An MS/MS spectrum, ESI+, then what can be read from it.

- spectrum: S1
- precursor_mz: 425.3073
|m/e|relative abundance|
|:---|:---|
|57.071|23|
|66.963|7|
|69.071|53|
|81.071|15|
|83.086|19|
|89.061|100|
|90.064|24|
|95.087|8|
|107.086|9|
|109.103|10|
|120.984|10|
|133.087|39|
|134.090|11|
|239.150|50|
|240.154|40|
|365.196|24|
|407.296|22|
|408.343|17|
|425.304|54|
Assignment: Low-mass fragments fit 107.086 C8H11+, 95.087 C7H11+, 89.061 C4H9O2+, 83.086 C6H11+, 81.071 C6H9+, 69.071 C5H9+. Possible markers: 89.061 (polyethylene glycol unit). Formula: undetermined. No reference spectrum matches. tR 5.3 min.

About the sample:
Organism or sample type: Solanum tuberosum
Acquired on: Orbitrap
This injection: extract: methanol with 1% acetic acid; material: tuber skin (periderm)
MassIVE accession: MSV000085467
